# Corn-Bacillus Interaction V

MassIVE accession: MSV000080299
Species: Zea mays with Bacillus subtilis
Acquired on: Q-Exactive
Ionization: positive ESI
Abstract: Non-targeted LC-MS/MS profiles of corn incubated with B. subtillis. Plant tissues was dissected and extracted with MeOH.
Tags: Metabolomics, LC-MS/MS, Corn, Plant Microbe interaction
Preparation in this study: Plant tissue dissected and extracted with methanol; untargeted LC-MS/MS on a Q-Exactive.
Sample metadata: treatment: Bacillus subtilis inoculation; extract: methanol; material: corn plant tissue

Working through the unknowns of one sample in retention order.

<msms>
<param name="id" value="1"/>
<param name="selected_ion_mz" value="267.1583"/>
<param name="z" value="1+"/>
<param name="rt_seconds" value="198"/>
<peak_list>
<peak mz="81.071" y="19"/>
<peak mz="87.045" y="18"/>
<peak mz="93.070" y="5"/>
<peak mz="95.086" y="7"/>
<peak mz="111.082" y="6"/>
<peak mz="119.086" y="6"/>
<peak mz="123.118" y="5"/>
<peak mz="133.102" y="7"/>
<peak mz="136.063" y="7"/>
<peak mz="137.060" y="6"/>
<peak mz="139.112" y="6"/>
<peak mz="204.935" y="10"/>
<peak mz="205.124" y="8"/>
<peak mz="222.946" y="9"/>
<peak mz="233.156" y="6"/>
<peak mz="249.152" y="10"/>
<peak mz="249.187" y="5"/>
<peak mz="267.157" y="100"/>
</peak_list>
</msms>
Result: By mass alone: 139.112 C9H15O+, 137.060 C8H9O2+, 95.086 C7H11+, 93.070 C7H9+.

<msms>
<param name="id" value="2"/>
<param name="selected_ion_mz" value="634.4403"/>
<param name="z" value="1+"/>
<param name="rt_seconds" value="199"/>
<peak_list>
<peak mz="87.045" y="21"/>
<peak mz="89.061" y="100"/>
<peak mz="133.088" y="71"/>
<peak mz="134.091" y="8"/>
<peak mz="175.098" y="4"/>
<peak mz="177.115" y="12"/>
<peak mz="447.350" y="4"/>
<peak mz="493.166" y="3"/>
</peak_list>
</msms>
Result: Composition C29H64NO13+; not identified further. This scan alone may not settle the call.

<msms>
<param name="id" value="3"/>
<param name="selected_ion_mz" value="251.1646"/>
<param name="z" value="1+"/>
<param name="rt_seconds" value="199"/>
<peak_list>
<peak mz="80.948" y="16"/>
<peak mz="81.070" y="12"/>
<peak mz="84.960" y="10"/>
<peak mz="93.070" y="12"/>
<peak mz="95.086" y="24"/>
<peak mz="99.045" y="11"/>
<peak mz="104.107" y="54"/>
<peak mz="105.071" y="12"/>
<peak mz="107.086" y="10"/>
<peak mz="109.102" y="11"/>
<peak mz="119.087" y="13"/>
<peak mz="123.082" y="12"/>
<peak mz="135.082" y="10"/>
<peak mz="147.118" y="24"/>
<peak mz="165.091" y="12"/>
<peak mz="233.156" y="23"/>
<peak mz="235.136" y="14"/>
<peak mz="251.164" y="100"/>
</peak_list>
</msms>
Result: Composition C15H23O3+; not identified further. This scan alone may not settle the call.

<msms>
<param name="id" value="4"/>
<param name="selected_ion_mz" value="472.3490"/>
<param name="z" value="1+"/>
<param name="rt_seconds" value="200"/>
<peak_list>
<peak mz="87.045" y="3"/>
<peak mz="89.060" y="100" ann="C4H9O2+"/>
<peak mz="90.064" y="7"/>
<peak mz="107.071" y="3"/>
<peak mz="117.092" y="6" ann="C6H13O2+"/>
<peak mz="133.087" y="3"/>
<peak mz="147.102" y="45" ann="C7H15O3+"/>
<peak mz="205.144" y="12" ann="C10H21O4+"/>
</peak_list>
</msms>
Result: C22H50NO9+; most likely C22H46O9 as [M+NH4]+. No structure assigned. Likely class: Organooxygen compounds. Estimated probability 0.77.
Candidates for C22H46O9 [M+NH4]+, with the chance of each: CC(CO)OCC(C)OCC(C)OCC(C)OCC(C)OCC(C)OCCOCCO (in silico), p=0.14; other, p=0.86

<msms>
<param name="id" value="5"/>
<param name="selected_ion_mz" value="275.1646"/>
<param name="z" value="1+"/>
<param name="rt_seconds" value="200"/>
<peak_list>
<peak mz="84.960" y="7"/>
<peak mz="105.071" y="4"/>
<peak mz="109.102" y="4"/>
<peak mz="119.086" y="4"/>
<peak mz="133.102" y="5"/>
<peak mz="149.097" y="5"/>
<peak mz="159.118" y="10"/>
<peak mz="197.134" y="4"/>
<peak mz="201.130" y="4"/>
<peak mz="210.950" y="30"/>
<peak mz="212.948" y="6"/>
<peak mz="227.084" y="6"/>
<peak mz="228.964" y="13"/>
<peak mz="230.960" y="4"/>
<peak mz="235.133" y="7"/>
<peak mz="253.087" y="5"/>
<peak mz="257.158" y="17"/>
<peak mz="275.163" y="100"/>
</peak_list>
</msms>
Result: Composition C17H23O3+; not identified further. This scan alone may not settle the call.

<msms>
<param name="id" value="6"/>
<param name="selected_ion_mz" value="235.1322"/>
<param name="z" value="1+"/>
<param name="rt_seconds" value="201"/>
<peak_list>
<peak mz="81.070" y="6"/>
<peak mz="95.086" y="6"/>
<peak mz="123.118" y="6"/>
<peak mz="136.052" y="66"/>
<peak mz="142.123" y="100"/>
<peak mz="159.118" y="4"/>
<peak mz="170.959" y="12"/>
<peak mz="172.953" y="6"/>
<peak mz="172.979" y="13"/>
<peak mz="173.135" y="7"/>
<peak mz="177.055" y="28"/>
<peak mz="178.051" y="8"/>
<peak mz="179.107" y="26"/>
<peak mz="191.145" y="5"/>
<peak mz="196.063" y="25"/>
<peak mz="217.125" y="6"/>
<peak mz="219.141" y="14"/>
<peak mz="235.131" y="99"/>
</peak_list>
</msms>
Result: By mass alone: 142.123 C8H16NO+, 95.086 C7H11+, 81.070 C6H9+.

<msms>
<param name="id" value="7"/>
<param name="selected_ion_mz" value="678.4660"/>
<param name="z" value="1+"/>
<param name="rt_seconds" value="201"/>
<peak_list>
<peak mz="87.044" y="21" ann="C4H7O2+"/>
<peak mz="89.060" y="100" ann="C4H9O2+"/>
<peak mz="90.064" y="4"/>
<peak mz="133.086" y="58" ann="C6H13O3+"/>
<peak mz="177.115" y="16" ann="C11H15NO+•"/>
<peak mz="375.318" y="3"/>
<peak mz="610.102" y="3"/>
</peak_list>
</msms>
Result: C31H68NO14+; most likely C31H64O14 as [M+NH4]+. No structure assigned. Likely class: Organooxygen compounds. This scan alone may not settle the call. Estimated probability 0.85.

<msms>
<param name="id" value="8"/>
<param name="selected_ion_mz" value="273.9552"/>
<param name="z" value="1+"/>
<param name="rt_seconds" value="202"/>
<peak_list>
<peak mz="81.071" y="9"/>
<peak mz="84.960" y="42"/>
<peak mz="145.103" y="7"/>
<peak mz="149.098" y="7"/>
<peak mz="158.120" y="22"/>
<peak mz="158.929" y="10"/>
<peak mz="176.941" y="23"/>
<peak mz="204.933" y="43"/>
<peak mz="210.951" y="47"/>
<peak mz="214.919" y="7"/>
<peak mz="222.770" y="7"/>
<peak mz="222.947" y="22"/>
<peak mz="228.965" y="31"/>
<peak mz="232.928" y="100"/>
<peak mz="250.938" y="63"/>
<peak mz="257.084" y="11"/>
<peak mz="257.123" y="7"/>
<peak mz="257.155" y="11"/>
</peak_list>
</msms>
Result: Likely inorganic or metal-containing ion. Estimated probability 0.80.

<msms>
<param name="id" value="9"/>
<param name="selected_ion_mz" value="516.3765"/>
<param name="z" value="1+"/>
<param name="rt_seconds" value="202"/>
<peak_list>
<peak mz="87.045" y="3"/>
<peak mz="89.060" y="50" ann="C4H9O2+"/>
<peak mz="117.092" y="6"/>
<peak mz="133.086" y="100" ann="C6H13O3+"/>
<peak mz="134.091" y="7"/>
<peak mz="140.070" y="8"/>
<peak mz="191.127" y="12" ann="C9H19O4+"/>
<peak mz="249.172" y="3"/>
</peak_list>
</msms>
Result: Best ion formula, uncertain: C24H54NO10+. Likely class: Organooxygen compounds. Estimated probability 0.75.
Candidates for C24H50O10 [M+NH4]+, with the chance of each: CC(CO)OCC(C)OCC(C)OCC(C)OCC(C)OCC(C)OCCOCCOCCO (in silico), p=0.15; other, p=0.85

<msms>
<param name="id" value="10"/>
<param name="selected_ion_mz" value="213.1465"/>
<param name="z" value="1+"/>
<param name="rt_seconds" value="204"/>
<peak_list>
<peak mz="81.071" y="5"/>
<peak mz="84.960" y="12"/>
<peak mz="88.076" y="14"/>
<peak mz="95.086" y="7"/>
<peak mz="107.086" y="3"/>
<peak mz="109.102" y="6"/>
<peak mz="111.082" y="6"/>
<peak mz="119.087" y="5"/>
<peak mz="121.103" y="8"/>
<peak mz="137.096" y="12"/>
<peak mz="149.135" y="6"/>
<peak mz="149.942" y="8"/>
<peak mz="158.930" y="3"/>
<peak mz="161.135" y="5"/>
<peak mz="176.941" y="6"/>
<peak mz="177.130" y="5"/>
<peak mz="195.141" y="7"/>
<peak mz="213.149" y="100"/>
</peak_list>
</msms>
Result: Best ion formula, uncertain: C12H21O3+.

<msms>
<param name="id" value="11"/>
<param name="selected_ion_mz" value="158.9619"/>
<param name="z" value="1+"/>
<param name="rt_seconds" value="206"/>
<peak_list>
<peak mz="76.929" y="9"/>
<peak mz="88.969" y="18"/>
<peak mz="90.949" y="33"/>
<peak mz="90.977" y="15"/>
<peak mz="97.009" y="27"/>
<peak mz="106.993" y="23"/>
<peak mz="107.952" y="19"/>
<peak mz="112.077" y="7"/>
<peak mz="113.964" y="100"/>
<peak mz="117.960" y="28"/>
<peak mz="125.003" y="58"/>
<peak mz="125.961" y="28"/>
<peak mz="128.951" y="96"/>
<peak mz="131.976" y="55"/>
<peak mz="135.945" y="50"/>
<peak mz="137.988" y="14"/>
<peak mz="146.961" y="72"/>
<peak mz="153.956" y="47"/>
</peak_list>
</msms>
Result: Likely inorganic or metal-containing ion. Estimated probability 0.80.

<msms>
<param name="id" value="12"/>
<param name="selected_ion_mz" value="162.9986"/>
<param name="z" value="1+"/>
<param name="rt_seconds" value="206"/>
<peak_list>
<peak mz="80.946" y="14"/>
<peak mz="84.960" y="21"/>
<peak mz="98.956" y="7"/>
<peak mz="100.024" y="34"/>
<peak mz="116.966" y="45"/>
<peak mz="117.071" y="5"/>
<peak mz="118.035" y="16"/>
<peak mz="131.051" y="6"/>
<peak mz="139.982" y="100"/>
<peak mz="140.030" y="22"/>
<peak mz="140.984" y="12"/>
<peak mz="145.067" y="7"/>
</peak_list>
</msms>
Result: Likely inorganic or metal-containing ion. This scan alone may not settle the call. Estimated probability 0.78.

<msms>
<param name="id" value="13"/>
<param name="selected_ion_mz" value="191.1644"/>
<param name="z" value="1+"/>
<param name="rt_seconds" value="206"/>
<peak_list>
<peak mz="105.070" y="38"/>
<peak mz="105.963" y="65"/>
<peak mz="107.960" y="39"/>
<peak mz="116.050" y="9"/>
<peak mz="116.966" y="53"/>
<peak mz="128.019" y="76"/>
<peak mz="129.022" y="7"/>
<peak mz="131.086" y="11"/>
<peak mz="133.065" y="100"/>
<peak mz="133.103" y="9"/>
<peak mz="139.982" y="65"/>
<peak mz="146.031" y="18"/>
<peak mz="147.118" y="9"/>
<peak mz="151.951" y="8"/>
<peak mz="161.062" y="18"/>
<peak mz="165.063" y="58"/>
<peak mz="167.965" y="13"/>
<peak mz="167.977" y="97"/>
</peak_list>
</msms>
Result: Not annotated.

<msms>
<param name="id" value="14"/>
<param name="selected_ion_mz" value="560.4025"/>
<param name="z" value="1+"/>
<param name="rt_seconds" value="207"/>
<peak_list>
<peak mz="87.045" y="4"/>
<peak mz="89.060" y="100" ann="C4H9O2+"/>
<peak mz="117.092" y="3"/>
<peak mz="131.072" y="7"/>
<peak mz="133.088" y="31"/>
<peak mz="140.070" y="4"/>
<peak mz="177.112" y="52" ann="C8H17O4+"/>
<peak mz="235.154" y="12" ann="C11H23O5+"/>
</peak_list>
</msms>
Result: C26H58NO11+; most likely C26H54O11 as [M+NH4]+. No structure assigned. Likely class: Organooxygen compounds. Estimated probability 0.79.
Candidates for C26H54O11 [M+NH4]+, with the chance of each: CC(CO)OCC(C)OCC(C)OCC(C)OCC(C)OCC(C)OCCOCCOCCOCCO (in silico), p=0.12; CC(O)COC(C)COC(C)COC(C)COC(C)COC(C)COCCOCCOCCOCCO (in silico), p=0.04; other, p=0.84

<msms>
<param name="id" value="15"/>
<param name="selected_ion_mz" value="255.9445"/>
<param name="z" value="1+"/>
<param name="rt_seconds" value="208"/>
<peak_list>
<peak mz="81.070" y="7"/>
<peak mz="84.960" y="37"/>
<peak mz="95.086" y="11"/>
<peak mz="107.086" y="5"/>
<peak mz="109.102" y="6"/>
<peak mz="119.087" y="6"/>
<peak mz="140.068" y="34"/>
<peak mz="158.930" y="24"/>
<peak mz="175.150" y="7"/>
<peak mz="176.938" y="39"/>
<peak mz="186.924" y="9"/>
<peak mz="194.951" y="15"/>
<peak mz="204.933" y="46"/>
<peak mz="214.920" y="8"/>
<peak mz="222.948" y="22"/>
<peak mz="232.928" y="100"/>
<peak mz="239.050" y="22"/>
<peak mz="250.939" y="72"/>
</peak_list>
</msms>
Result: Likely inorganic or metal-containing ion. Estimated probability 0.80.

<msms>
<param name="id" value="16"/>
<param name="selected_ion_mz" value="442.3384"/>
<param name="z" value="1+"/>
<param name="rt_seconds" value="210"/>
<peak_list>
<peak mz="99.080" y="4" ann="C6H11O+"/>
<peak mz="115.075" y="7" ann="C6H11O2+"/>
<peak mz="117.091" y="100" ann="C6H13O2+"/>
<peak mz="118.094" y="7"/>
<peak mz="175.133" y="37" ann="C9H19O3+"/>
<peak mz="176.139" y="4"/>
<peak mz="233.174" y="10" ann="C12H25O4+"/>
<peak mz="251.185" y="5" ann="C12H27O5+"/>
<peak mz="425.311" y="10" ann="C21H45O8+ loss of NH3"/>
</peak_list>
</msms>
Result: [M+NH4]+ of C21H44O8, probably PPG (7), CC(O)COC(C)COC(C)COC(C)COC(C)COC(C)COC(C)CO. Likely class: Organooxygen compounds. Estimated probability 0.76.
Candidates for C21H44O8 [M+NH4]+, with the chance of each: PPG (7), CC(O)COC(C)COC(C)COC(C)COC(C)COC(C)COC(C)CO, p=0.76; CC(O)COCC(C)OCC(C)OCC(C)OCC(C)OCC(C)OCC(C)O, p=0.04; other, p=0.20

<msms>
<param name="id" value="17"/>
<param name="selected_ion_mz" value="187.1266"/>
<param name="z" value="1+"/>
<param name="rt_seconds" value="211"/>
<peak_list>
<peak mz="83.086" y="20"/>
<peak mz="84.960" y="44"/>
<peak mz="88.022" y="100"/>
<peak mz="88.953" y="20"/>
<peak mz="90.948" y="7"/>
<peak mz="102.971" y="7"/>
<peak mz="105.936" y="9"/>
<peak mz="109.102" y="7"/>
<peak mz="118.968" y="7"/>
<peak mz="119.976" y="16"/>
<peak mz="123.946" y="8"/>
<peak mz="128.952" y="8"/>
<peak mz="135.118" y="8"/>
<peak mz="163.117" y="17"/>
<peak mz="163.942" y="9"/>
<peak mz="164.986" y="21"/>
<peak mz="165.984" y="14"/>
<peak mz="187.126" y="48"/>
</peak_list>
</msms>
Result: Best ion formula, uncertain: C9H19N2S+.

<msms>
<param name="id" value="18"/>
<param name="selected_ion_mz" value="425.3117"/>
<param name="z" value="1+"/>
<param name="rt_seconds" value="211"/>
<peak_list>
<peak mz="90.978" y="4"/>
<peak mz="99.081" y="5" ann="C6H11O+"/>
<peak mz="101.097" y="4"/>
<peak mz="115.075" y="6" ann="C6H11O2+"/>
<peak mz="117.091" y="100" ann="C6H13O2+"/>
<peak mz="118.094" y="7"/>
<peak mz="140.068" y="6"/>
<peak mz="175.133" y="27" ann="C9H19O3+"/>
<peak mz="176.139" y="3"/>
<peak mz="220.938" y="4"/>
<peak mz="232.929" y="7"/>
<peak mz="233.178" y="5"/>
<peak mz="250.942" y="3"/>
</peak_list>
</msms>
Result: [M+H]+ of C21H44O8; probably PPG (7), CC(O)COC(C)COC(C)COC(C)COC(C)COC(C)COC(C)CO or a near isomer. Likely class: Organooxygen compounds. This scan alone may not settle the call. Estimated probability 0.77.
Candidates for C21H44O8 [M+H]+, with the chance of each: PPG (7), CC(O)COC(C)COC(C)COC(C)COC(C)COC(C)COC(C)CO, p=0.27; CC(O)COCC(C)OCC(C)OCC(C)OCC(C)OCC(C)OCC(C)O, p=0.05; OCCCOCCCOCCCOCCCOCCCOCCCOCCCO, p=0.03; other, p=0.65

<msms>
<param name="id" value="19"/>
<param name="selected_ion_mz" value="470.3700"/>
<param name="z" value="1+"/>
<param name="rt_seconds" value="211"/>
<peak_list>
<peak mz="81.070" y="6" ann="C6H9+"/>
<peak mz="89.060" y="17" ann="C4H9O2+"/>
<peak mz="109.102" y="7" ann="C8H13+"/>
<peak mz="117.091" y="100" ann="C6H13O2+"/>
<peak mz="119.072" y="5"/>
<peak mz="133.088" y="26"/>
<peak mz="140.069" y="13"/>
<peak mz="172.982" y="6"/>
<peak mz="175.133" y="49" ann="C9H19O3+"/>
<peak mz="196.046" y="6"/>
<peak mz="230.827" y="6"/>
<peak mz="233.178" y="11" ann="C15H23NO+•"/>
<peak mz="425.319" y="31"/>
<peak mz="447.353" y="13"/>
</peak_list>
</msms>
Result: C23H52NO8+; most likely C23H48O8 as [M+NH4]+. No structure assigned. Estimated probability 0.78.
Candidates for C23H48O8 [M+NH4]+, with the chance of each: CCOCC(C)OCC(C)OCC(C)OCC(C)OCC(C)OCC(C)OCC(C)O, p=0.36; CCOC(C)COC(C)COC(C)COC(C)COC(C)COC(C)COC(C)CO, p=0.10; COCC(C)OCC(C)OCC(C)OCC(C)OCC(C)OCC(C)OCC(C)OC, p=0.04; other, p=0.50

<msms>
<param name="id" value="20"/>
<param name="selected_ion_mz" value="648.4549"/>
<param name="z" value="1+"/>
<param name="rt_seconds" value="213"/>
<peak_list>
<peak mz="87.045" y="19" ann="C4H7O2+"/>
<peak mz="89.060" y="100" ann="C4H9O2+"/>
<peak mz="131.071" y="4"/>
<peak mz="133.086" y="59" ann="C6H13O3+"/>
<peak mz="177.112" y="31" ann="C8H17O4+"/>
</peak_list>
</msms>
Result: C30H66NO13+; most likely C30H62O13 as [M+NH4]+. No structure assigned. Likely class: Organooxygen compounds. Estimated probability 0.78.
Candidates for C30H62O13 [M+NH4]+, with the chance of each: CC(CO)OCC(C)OCC(C)OCC(C)OCC(C)OCC(C)OCCOCCOCCOCCOCCOCCO (in silico), p=0.10; CCCCCCOCCOCCOCCOCCOCCOCCOCCOCCOCCOCCOCCOCCO, p=0.03; other, p=0.87

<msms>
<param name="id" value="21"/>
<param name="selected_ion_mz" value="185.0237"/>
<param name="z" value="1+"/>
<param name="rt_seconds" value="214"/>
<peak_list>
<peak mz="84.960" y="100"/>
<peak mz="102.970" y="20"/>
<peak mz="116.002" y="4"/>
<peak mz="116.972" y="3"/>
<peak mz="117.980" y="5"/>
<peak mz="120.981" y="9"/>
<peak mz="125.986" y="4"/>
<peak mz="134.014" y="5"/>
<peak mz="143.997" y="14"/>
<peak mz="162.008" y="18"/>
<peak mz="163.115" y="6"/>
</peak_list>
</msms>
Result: Probably not a sample metabolite as such: calcium adduct ion, CaC5H9N2O3+. Estimated probability 0.93.

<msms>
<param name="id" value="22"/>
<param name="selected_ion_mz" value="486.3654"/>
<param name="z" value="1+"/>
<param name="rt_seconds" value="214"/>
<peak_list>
<peak mz="89.061" y="9" ann="C4H9O2+"/>
<peak mz="90.977" y="3"/>
<peak mz="101.060" y="7" ann="C5H9O2+"/>
<peak mz="103.075" y="100" ann="C5H11O2+"/>
<peak mz="104.079" y="4"/>
<peak mz="117.092" y="12"/>
<peak mz="133.087" y="4"/>
<peak mz="140.070" y="4"/>
<peak mz="161.117" y="35" ann="C8H17O3+"/>
<peak mz="175.136" y="3"/>
<peak mz="447.355" y="3"/>
<peak mz="448.359" y="3"/>
</peak_list>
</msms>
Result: C23H52NO9+; most likely C23H48O9 as [M+NH4]+. No structure assigned. This scan alone may not settle the call. Estimated probability 0.90.

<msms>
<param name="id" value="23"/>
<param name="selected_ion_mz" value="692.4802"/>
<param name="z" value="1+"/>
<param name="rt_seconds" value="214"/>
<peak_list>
<peak mz="87.045" y="15" ann="C4H7O2+"/>
<peak mz="89.060" y="100" ann="C4H9O2+"/>
<peak mz="90.064" y="3"/>
<peak mz="131.072" y="10"/>
<peak mz="133.086" y="77" ann="C6H13O3+"/>
<peak mz="177.114" y="16" ann="C11H15NO+•"/>
<peak mz="327.205" y="3"/>
<peak mz="411.686" y="3"/>
<peak mz="434.315" y="3"/>
</peak_list>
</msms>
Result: Best ion formula, uncertain: C32H70NO14+. Likely class: Organooxygen compounds. Estimated probability 0.67.
Candidates for C32H66O14 [M+NH4]+, with the chance of each: CC(CO)OCC(C)OCC(C)OCC(C)OCC(C)OCC(C)OCCOCCOCCOCCOCCOCCOCCO (in silico), p=0.10; other, p=0.90

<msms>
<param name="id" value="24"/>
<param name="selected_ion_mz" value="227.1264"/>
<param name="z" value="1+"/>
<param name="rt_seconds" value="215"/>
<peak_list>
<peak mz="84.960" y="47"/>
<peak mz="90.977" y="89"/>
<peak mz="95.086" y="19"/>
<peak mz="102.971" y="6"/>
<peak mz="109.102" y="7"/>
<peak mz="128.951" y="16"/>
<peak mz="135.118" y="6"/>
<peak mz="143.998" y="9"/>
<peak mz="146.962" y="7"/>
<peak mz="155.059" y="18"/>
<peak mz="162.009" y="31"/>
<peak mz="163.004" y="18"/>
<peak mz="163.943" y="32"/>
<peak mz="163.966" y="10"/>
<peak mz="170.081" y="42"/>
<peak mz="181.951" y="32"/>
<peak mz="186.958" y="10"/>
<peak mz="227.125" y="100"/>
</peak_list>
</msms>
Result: By mass alone: 170.081 C8H12NO3+.

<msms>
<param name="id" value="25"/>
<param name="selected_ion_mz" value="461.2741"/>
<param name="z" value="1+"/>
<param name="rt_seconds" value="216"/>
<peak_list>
<peak mz="389.251" y="88" ann="C18H38NaO7+ loss of C3H4O2"/>
<peak mz="390.254" y="24"/>
<peak mz="461.273" y="100" ann="C21H42NaO9+ (precursor)"/>
</peak_list>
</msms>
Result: Best ion formula, uncertain: C21H42NaO9+. This scan alone may not settle the call. Estimated probability 0.77.
Candidates for C21H42O9 [M+Na]+, with the chance of each: CC(O)COC(C)COC(C)COC(C)COC(C)COC(C)COCCC(=O)O, p=0.17; CC(O)COC(C)COC(C)COC(C)COC(C)COC(C)COC(C)C(=O)O (in silico), p=0.08; other, p=0.75
